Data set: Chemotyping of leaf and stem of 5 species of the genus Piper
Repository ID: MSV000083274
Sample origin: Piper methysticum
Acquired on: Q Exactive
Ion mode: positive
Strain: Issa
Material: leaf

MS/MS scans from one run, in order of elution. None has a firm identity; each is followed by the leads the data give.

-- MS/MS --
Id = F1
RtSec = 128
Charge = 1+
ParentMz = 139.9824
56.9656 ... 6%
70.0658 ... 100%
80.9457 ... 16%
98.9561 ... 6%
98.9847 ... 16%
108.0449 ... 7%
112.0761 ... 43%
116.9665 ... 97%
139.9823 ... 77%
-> Reads as inorganic or metal-containing ion. A better scan would help confirm this.

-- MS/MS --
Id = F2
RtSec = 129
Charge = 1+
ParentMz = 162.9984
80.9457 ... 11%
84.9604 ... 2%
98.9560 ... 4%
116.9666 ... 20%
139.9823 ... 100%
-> Reads as inorganic or metal-containing ion.

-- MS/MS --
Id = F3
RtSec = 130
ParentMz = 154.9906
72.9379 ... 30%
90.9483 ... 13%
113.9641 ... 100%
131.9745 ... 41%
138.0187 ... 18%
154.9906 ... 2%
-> Reads as inorganic or metal-containing ion.

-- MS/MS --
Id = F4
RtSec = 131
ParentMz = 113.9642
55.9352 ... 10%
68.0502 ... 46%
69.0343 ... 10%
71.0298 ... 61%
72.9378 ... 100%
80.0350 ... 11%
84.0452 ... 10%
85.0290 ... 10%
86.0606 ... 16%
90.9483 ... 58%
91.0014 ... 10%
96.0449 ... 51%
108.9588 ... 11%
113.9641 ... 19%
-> Probably not a sample metabolite as such: iron adduct ion, FeC2H4NO+.

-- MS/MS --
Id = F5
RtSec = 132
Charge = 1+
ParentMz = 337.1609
70.0658 ... 4%
112.0761 ... 21% "C6H10NO+"
116.0707 ... 2%
140.0708 ... 8% "C7H10NO2+"
158.0813 ... 100% "C7H12NO3+"
180.0635 ... 57%
-> C13H25N2O8+; most likely C13H21NO8 as [M+NH4]+. No structure assigned.
Candidates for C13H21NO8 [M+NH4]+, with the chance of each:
CC(=O)N1CCCC1C(=O)OC1OC(CO)C(O)C(O)C1O (in silico) 0.16
other 0.84

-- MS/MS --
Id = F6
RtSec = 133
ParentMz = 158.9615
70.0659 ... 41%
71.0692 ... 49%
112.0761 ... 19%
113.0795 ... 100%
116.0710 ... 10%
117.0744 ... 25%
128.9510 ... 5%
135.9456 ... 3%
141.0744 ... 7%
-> Reads as inorganic or metal-containing ion. A better scan would help confirm this.

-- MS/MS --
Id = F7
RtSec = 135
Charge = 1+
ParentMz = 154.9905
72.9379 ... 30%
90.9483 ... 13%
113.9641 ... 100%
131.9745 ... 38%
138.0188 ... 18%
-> Reads as inorganic or metal-containing ion.

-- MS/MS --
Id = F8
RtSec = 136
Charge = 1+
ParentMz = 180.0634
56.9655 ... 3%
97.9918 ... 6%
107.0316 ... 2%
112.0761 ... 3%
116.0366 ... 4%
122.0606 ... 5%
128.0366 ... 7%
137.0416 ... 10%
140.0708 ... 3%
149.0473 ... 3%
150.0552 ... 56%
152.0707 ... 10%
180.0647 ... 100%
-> Ion formula C7H11NNaO3+; adduct and structure open. This ion alone may not settle the call.
